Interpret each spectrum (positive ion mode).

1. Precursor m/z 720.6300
strong (>30%): 283.263 [C18H35O2+]
medium (5-30%): 57.070 [C4H9+] 59.050 [C3H7O+] 71.086 [C5H11+] 89.060 117.091 [C6H13O2+] 284.267
weak (<5%): 81.070 [C6H9+]
Result: Best ion formula, uncertain: C41H86NO8+. A better scan would help confirm this. (p = 0.63). RT = 6.0 min.
Structure candidates for C41H82O8 [M+NH4]+, most likely first: CCCCCCCCCCCCCCCC(=O)OCCOCCOCCOCCOCCOCCOCCCCCCCCCCCCC, p=28%; not listed, p=72%

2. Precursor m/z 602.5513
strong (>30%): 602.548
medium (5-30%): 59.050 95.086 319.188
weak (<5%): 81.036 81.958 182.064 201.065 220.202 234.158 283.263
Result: The ion is C37H73NNaO3+. This ion alone may not settle the call. RT = 6.3 min

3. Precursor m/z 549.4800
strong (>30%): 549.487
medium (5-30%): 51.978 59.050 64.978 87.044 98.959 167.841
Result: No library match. No confident formula. Low-mass fragments fit 87.044 C4H7O2+, 59.050 C3H7O+. RT = 6.8 min

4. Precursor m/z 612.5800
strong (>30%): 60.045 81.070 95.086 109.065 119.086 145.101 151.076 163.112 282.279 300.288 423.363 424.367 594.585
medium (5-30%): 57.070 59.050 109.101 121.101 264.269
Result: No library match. No confident formula. Low-mass fragments fit 145.101 C11H13+, 121.101 C9H13+, 119.086 C9H11+, 109.101 C8H13+, 95.086 C7H11+, 81.070 C6H9+, 60.045 C2H6NO+, 59.050 C3H7O+, 57.070 C4H9+. RT = 5.9 min

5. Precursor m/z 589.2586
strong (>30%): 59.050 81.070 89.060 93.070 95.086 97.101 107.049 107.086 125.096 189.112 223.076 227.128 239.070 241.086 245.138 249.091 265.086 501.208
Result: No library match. No confident formula. Low-mass fragments fit 107.086 C8H11+, 97.101 C7H13+, 95.086 C7H11+, 93.070 C7H9+, 89.060 C4H9O2+, 81.070 C6H9+, 59.050 C3H7O+. Possible markers: 89.060 (polyethylene glycol unit). RT = 4.0 min

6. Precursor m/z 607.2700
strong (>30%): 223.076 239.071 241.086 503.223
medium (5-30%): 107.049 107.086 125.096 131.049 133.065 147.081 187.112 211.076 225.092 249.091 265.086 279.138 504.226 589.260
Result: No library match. Ranked ion formulas (unconfirmed): C38H39O7+ (96% of fragment height); C26H43N2O14+ (96% of fragment height). The first would be C38H38O7 as [M+H]+. Under C38H39O7+: fragment formulas: 589.260 C38H37O6+, 503.223 C34H31O4+, 279.138 C19H19O2+, 265.086 C17H13O3+, 249.091 C17H13O2+, 241.086 C15H13O3+, 239.071 C15H11O3+, 225.092 C15H13O2+, 223.076 C15H11O2+, 211.076 C14H11O2+, 187.112 C13H15O+, 147.081 C10H11O+, 133.065 C9H9O+, 131.049 C9H7O+, 125.096 C8H13O+, 107.086 C8H11+, 107.049 C7H7O+. Losses from the precursor: H2O to 589.260. RT = 4.0 min

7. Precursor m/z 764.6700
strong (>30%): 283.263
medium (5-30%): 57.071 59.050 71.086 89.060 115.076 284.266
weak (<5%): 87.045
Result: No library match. No confident formula. Low-mass fragments fit 89.060 C4H9O2+, 71.086 C5H11+, 59.050 C3H7O+, 57.071 C4H9+. RT = 5.9 min

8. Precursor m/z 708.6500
strong (>30%): 57.071 [C4H9+] 60.045 [C2H6NO+] 81.070 [C6H9+] 95.086 [C7H11+] 121.101 [C9H13+] 260.237 [C18H30N+] 261.221 [C18H29O+] 278.248 [C18H32NO+] 690.641 [C44H84NO4+ loss of H2O]
medium (5-30%): 59.050 [C3H7O+] 67.055 [C5H7+] 69.070 [C5H9+] 71.086 [C5H11+] 83.086 [C6H11+] 119.086 [C9H11+] 133.101 [C10H13+] 243.212 [C18H27+] 691.651
Result: Likely the lipid Cer 44:2;O4 (C44H85NO5, [M+H]+). (p = 0.82). RT = 6.0 min

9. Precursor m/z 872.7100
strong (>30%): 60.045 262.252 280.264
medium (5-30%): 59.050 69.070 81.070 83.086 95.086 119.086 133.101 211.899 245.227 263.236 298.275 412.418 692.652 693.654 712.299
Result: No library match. No confident formula. Low-mass fragments fit 133.101 C10H13+, 119.086 C9H11+, 95.086 C7H11+, 83.086 C6H11+, 81.070 C6H9+, 69.070 C5H9+, 60.045 C2H6NO+, 59.050 C3H7O+. RT = 7.2 min

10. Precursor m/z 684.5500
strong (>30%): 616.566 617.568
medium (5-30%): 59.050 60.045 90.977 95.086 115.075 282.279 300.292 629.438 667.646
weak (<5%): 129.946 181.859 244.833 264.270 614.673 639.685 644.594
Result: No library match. No confident formula. Low-mass fragments fit 95.086 C7H11+, 60.045 C2H6NO+, 59.050 C3H7O+. RT = 7.1 min

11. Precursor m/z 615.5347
strong (>30%): 615.528 [C38H72NaO4+ precursor]
medium (5-30%): 87.044 [C4H7O2+] 90.977 226.952 311.295 [C20H39O2+] 333.276 [C20H38NaO2+]
weak (<5%): 59.050 [C3H7O+] 73.029 [C3H5O2+] 89.060 96.897 132.854 141.100 222.999
Result: Ion C38H72NaO4+, likely [M+Na]+ of C38H72O4; structure open. A better scan would help confirm this. (p = 0.81). RT = 7.5 min.
Structure candidates for C38H72O4 [M+Na]+, most likely first: 14-[(Z)-octadec-9-enoyl]oxyicosanoic acid, CCCCCCCCC=CCCCCCCCC(=O)OC(CCCCCC)CCCCCCCCCCCCC(=O)O, p=6%; 9-[(Z)-octadec-9-enoyl]oxyicosanoic acid, CCCCCCCCC=CCCCCCCCC(=O)OC(CCCCCCCCCCC)CCCCCCCC(=O)O, p=5%; 12-[(Z)-octadec-9-enoyl]oxyicosanoic acid, CCCCCCCCC=CCCCCCCCC(=O)OC(CCCCCCCC)CCCCCCCCCCC(=O)O, p=4%; 7-[(Z)-octadec-9-enoyl]oxyicosanoic acid, CCCCCCCCC=CCCCCCCCC(=O)OC(CCCCCCCCCCCCC)CCCCCC(=O)O, p=4%; 5-[(Z)-octadec-9-enoyl]oxyicosanoic acid, CCCCCCCCC=CCCCCCCCC(=O)OC(CCCCCCCCCCCCCCC)CCCC(=O)O, p=4%; not listed, p=77%

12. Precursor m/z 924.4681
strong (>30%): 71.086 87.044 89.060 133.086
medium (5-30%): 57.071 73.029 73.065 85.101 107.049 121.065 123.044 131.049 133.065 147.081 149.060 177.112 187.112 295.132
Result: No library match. No confident formula. Low-mass fragments fit 89.060 C4H9O2+, 87.044 C4H7O2+, 85.101 C6H13+, 73.029 C3H5O2+, 71.086 C5H11+, 57.071 C4H9+. Possible markers: 89.060 (polyethylene glycol unit). RT = 4.2 min

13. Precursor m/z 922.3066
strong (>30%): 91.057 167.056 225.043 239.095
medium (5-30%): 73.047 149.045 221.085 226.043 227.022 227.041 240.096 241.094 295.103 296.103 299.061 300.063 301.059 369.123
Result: Likely siloxane background ion. (p = 0.95). RT = 7.4 min

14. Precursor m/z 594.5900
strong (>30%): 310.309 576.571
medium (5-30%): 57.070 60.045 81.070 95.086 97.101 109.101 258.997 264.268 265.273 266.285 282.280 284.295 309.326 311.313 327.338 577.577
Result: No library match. No confident formula. Low-mass fragments fit 109.101 C8H13+, 97.101 C7H13+, 95.086 C7H11+, 81.070 C6H9+, 60.045 C2H6NO+, 57.070 C4H9+. RT = 6.3 min

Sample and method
Organism or sample type: Homo sapiens
MS platform: Q Exactive
This injection: material: feces; method: C18 reverse phase, positive ESI, Q Exactive; extract: ethanol-water (9:1)
